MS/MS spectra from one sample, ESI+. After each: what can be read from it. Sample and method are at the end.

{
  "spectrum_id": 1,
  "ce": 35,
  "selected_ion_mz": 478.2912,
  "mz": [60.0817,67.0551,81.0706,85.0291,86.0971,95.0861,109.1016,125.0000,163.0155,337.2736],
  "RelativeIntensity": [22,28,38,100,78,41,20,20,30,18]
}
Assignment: Losses from the precursor: C2H8NO4P to 337.2736. Fragments with one fitting formula: 109.1016 C8H13+, 95.0861 C7H11+. No confident formula. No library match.

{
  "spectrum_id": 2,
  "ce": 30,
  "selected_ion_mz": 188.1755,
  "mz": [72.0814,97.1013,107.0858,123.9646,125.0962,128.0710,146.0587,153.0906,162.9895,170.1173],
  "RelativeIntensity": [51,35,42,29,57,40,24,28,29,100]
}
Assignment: Composition C9H22N3O+; not identified further. This scan alone may not settle the call.

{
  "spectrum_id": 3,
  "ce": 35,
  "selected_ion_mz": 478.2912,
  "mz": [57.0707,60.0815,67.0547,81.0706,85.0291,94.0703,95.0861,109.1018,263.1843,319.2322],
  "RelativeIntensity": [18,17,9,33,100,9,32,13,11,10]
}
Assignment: Fragments with one fitting formula: 109.1018 C8H13+, 95.0861 C7H11+, 67.0547 C5H7+. No confident formula. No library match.

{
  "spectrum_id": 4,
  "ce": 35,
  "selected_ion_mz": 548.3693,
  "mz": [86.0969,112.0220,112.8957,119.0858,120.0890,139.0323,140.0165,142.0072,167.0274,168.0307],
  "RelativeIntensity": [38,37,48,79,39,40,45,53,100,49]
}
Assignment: Fragments with one fitting formula: 119.0858 C9H11+, 86.0969 C5H12N+. Commonly read as 86.0969 (leucine or isoleucine immonium), though other structures fit. No confident formula. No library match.

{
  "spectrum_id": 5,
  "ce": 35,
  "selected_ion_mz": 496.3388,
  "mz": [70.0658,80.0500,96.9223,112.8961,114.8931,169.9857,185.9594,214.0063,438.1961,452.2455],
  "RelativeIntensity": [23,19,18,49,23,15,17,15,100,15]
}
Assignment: Tentative composition C24H51NO7P+. Much of the strong signal is not assigned to this ion.

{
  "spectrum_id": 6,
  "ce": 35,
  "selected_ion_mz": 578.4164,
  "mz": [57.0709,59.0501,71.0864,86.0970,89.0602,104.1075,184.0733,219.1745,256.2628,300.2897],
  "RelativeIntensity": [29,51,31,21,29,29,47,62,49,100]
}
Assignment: Tentative composition C30H61NO7P+. The call may need more than this one scan.
Assigned peaks: 71.0864: C5H11+; 86.0970: C5H12N+; 104.1075: C5H14NO+; 184.0733: C5H15NO4P+; 219.1745: C15H23O+; 256.2628: C16H34NO+; 300.2897: C18H38NO2+

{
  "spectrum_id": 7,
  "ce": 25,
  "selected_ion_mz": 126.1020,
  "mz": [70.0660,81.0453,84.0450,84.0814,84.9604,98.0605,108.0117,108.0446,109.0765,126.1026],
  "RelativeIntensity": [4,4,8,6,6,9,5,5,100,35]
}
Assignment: Losses from the precursor: NH3 to 109.0765. Tentative formulas, best first: C6H12N3+ (score 0.85, explains 50%). The first would be C6H11N3 as [M+H]+. If C6H12N3+: fragment formulas: 109.0765 C6H9N2+, 84.0814 C5H10N+, 81.0453 C4H5N2+, 70.0660 C4H8N+. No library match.

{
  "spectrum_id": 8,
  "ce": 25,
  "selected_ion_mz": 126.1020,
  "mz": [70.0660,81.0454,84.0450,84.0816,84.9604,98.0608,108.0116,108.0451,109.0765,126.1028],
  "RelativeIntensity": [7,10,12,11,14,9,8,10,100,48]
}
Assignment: Tentative composition C6H12N3+. The call may need more than this one scan.
Assigned peaks: 70.0660: C4H8N+; 81.0454: C4H5N2+; 84.0816: C5H10N+; 109.0765: C6H9N2+; 126.1028: precursor

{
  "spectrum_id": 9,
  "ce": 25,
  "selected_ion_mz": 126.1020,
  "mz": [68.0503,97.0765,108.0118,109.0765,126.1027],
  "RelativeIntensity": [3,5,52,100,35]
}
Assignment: Tentative composition C6H12N3+. The call may need more than this one scan. The spectrum may be mixed.
Assigned peaks: 97.0765: C5H9N2+; 109.0765: C6H9N2+; 126.1027: precursor
Ranked candidates for C6H11N3 [M+H]+: 0.15 1-Methylhistamine, Cn1cnc(CCN)c1; 0.04 4-Methylhistamine, Cc1[nH]cnc1CCN; 0.81 other

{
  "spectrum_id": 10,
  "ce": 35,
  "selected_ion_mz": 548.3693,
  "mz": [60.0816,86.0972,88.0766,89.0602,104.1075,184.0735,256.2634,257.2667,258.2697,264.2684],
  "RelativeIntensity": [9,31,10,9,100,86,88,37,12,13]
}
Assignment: A weak lead: LPC 20:2, C28H54NO7P, [M+H]+.
Assigned peaks: 60.0816: C3H10N+; 86.0972: C5H12N+; 88.0766: C4H10NO+; 104.1075: C5H14NO+; 184.0735: C5H15NO4P+; 256.2634: C16H34NO+; 264.2684: C18H34N+

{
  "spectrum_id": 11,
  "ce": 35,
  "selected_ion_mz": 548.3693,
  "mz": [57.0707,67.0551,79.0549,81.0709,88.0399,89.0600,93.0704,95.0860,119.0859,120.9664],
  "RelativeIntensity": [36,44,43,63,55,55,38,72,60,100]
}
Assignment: Tentative composition C28H55NO7P+. The call may need more than this one scan.
Assigned peaks: 57.0707: C4H9+; 67.0551: C5H7+; 79.0549: C6H7+; 88.0399: C3H6NO2+; 93.0704: C7H9+; 95.0860: C7H11+; 119.0859: C9H11+

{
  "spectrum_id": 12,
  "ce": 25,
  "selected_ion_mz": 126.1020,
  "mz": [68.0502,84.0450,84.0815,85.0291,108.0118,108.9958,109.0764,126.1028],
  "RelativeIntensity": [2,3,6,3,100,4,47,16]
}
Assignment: Losses from the precursor: NH3 to 109.0764. Fragments with one fitting formula: 109.0764 C6H9N2+. No confident formula. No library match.

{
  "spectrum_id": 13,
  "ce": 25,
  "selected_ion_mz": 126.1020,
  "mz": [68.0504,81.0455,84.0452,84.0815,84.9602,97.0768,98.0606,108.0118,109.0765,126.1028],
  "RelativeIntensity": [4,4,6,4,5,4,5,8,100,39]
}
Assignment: Losses from the precursor: NH3 to 109.0765. Tentative formulas, best first: C6H12N3+ (score 0.63, explains 28%). If C6H12N3+: main product ions: 109.0765 C6H9N2+, 97.0768 C5H9N2+, 84.0815 C5H10N+, 81.0455 C4H5N2+, 68.0504 C4H6N+. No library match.

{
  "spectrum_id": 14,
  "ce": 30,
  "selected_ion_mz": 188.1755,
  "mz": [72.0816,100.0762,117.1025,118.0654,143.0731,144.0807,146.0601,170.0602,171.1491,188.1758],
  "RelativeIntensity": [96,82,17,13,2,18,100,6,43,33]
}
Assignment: Composition C9H22N3O+; not identified further. Class: Carboximidic acids and derivatives.
Assigned peaks: 72.0816: C4H10N+; 100.0762: C5H10NO+; 117.1025: C5H13N2O+; 171.1491: C9H19N2O+; 188.1758: precursor

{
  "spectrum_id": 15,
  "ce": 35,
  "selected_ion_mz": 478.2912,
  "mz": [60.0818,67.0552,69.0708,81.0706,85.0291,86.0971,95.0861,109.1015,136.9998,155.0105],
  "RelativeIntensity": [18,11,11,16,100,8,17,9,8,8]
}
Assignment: Fragments with one fitting formula: 109.1015 C8H13+, 95.0861 C7H11+. No confident formula. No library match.

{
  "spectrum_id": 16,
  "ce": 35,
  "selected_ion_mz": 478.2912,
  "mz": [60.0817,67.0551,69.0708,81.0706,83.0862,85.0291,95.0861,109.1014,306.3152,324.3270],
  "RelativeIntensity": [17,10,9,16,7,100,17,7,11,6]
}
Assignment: Fragments with one fitting formula: 109.1014 C8H13+, 95.0861 C7H11+, 83.0862 C6H11+. No confident formula. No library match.

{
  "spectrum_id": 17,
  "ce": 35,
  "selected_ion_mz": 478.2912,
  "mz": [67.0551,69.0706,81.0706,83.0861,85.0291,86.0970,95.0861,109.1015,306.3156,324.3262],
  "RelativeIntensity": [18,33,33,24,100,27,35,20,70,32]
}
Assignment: Fragments with one fitting formula: 109.1015 C8H13+, 95.0861 C7H11+, 86.0970 C5H12N+, 85.0291 C4H5O2+, 83.0861 C6H11+. Tentative formulas, best first: C23H45NO7P+ (score 0.16, explains 56%). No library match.

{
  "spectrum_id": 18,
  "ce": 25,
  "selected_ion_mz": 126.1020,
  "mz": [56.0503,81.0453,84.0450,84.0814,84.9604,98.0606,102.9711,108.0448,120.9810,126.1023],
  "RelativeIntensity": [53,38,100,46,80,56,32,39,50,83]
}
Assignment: Losses from the precursor: C2H7N to 81.0453. Fragments with one fitting formula: 84.0814 C5H10N+, 81.0453 C4H5N2+. Commonly read as 84.0814 (lysine or pipecolate immonium), though other structures fit. No confident formula. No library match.

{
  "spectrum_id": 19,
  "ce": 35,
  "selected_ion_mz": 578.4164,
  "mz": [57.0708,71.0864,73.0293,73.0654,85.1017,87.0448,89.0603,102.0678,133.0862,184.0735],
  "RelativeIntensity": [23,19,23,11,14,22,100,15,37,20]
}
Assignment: Likely the lipid LPC 22:1 (C30H60NO7P, [M+H]+). This scan alone may not settle the call.
Assigned peaks: 71.0864: C5H11+; 73.0293: C3H5O2+; 73.0654: C4H9O+; 85.1017: C6H13+; 87.0448: C4H7O2+; 184.0735: C5H15NO4P+

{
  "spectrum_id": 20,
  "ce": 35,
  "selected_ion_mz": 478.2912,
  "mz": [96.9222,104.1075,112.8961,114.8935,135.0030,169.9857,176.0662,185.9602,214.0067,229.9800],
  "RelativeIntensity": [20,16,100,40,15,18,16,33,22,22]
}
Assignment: Fragments with one fitting formula: 104.1075 C5H14NO+. Commonly read as 104.1075 (choline), though other structures fit. No confident formula. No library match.

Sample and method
Organism or sample type: Homo sapiens
MS platform: Thermo LTQ XL
Sample metadata: material: lung tissue; chromatography: Reversed phase; ACQUITY UPLC BEH C18 (50 x 2.1mm,1.7um)
Project: Tissue Lipidomic Profiling for Detection of Non-Small Cell Lung Cancer
Accession: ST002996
